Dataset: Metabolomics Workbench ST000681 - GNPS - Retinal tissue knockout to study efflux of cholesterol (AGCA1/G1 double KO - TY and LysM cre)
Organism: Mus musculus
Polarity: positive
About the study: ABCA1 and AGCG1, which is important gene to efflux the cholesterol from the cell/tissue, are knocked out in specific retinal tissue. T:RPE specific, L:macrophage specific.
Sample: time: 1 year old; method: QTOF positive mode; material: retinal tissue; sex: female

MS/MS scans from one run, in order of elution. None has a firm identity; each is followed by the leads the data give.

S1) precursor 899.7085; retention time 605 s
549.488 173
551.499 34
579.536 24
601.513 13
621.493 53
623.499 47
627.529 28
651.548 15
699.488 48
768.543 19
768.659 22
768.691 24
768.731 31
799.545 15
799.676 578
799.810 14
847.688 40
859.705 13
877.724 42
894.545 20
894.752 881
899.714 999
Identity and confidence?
Composition C57H96NaO6+; not identified further. This ion alone may not settle the call.

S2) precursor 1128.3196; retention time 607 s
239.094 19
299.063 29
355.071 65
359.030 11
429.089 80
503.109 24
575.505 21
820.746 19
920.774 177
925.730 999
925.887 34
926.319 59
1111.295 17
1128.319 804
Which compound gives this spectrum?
Likely siloxane background ion. This scan alone may not settle the call.

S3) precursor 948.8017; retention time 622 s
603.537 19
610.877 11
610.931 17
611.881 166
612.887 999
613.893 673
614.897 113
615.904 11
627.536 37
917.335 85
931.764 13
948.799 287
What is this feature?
Composition C61H106NO6+; not identified further. This scan alone may not settle the call. Some main peaks are unassigned, so the spectrum may be mixed.

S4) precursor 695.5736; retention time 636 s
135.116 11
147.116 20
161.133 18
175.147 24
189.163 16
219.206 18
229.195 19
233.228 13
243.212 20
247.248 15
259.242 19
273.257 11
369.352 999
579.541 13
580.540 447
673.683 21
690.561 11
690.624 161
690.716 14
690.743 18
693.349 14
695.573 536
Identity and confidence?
Likely the lipid CE 20:4 (C47H76O2, [M+Na]+).

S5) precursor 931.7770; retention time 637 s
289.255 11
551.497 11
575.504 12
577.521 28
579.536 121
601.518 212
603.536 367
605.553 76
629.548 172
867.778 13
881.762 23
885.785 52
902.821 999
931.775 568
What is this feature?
Best ion formula, uncertain: C59H104NaO6+. This ion alone may not settle the call.

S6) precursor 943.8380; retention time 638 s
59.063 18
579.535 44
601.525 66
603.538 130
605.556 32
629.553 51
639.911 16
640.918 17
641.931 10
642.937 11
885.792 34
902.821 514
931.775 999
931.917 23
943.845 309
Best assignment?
Best ion formula, uncertain: C59H111N2O6+. This ion alone may not settle the call. Some main peaks are unassigned, so the spectrum may be mixed.

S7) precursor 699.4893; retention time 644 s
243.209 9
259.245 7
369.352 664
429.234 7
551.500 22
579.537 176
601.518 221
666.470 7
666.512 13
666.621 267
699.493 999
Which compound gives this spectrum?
Tentatively the lipid PA 34:0 (C37H73O8P, [M+Na]+). This scan alone may not settle the call.
Peak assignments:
- m/z 579.537 C35H72NaO4+
- m/z 601.518 C37H70NaO4+
- m/z 699.493 C37H73NaO8P+ precursor

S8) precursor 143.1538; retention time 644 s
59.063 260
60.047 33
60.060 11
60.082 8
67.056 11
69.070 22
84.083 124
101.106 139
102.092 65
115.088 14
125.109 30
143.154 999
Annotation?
Best ion formula, uncertain: C8H19N2+. The call may need more than this one scan.

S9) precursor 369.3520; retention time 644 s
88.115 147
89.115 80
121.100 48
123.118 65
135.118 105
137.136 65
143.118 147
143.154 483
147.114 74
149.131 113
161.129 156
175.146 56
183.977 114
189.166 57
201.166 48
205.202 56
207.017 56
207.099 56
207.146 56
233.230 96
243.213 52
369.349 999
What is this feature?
Low-mass fragments fit 143.154 C8H19N2+, 135.118 C10H15+. No formula scored well. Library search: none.

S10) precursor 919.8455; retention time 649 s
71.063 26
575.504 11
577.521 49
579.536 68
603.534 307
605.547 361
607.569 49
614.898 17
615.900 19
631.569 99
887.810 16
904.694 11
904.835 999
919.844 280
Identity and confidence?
Composition C57H111N2O6+; not identified further. This ion alone may not settle the call.

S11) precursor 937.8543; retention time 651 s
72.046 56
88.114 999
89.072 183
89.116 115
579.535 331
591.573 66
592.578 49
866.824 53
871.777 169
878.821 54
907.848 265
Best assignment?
Precursor loses CH2O to 907.848. Low-mass fragments fit 89.072 C3H9N2O+, 72.046 C3H6NO+. No formula scored well. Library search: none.

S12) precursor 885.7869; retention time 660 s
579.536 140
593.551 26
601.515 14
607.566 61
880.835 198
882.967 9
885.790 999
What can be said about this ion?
Composition C55H106NaO6+; not identified further. Class: Glycerolipids.
Peak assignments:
- m/z 601.515 C37H70NaO4+
- m/z 885.790 C55H106NaO6+ precursor

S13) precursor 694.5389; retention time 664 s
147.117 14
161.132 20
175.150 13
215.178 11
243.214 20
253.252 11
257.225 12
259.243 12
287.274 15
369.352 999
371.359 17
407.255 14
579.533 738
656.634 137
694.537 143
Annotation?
Best ion formula, uncertain: C37H77NO8P+. The call may need more than this one scan.
Peak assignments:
- m/z 369.352 C27H45+
- m/z 694.537 C37H77NO8P+ precursor

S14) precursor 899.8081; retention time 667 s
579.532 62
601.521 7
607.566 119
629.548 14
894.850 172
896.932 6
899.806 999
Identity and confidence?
Best ion formula, uncertain: C56H108NaO6+. Class: Glycerolipids.
Peak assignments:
- m/z 629.548 C39H74NaO4+
- m/z 899.806 C56H108NaO6+ precursor

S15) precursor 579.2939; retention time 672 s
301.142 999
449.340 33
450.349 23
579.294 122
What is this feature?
Best ion formula, uncertain: C32H44NaO8+.
Peak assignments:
- m/z 301.142 C16H22NaO4+
- m/z 579.294 C32H44NaO8+ precursor

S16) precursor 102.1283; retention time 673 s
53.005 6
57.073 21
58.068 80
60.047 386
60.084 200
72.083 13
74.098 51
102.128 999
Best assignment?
Best ion formula, uncertain: C6H16N+.

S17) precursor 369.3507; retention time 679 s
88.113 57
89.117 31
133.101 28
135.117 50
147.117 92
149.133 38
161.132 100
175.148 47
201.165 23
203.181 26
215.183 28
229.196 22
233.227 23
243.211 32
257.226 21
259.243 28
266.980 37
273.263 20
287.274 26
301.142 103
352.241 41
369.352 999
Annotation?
Composition C27H45+; not identified further. Class: Steroids and steroid derivatives.
Peak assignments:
- m/z 133.101 C10H13+
- m/z 135.117 C10H15+
- m/z 147.117 C11H15+
- m/z 149.133 C11H17+
- m/z 161.132 C12H17+
- m/z 175.148 C13H19+
- m/z 201.165 C15H21+
- m/z 203.181 C15H23+
- m/z 229.196 C17H25+
- m/z 233.227 C17H29+
- m/z 243.211 C18H27+
- m/z 257.226 C19H29+
- m/z 259.243 C19H31+
- m/z 287.274 C21H35+
- m/z 369.352 C27H45+ precursor

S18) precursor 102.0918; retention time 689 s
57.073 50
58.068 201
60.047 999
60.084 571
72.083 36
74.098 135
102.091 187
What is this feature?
Best ion formula, uncertain: C5H12NO+.

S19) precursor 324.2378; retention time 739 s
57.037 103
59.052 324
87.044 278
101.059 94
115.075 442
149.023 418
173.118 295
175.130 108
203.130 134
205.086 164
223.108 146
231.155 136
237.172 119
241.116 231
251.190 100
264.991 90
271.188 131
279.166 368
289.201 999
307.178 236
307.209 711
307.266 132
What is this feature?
Precursor loses H2O + NH3 to 289.201. Low-mass fragments fit 87.044 C4H7O2+. No formula scored well. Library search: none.

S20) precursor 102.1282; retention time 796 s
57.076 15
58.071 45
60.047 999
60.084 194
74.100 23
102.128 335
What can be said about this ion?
Best ion formula, uncertain: C6H16N+. Some main peaks are unassigned, so the spectrum may be mixed.

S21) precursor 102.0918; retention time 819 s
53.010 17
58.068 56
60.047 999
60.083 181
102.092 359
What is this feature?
Best ion formula, uncertain: C5H12NO+. Some main peaks are unassigned, so the spectrum may be mixed.
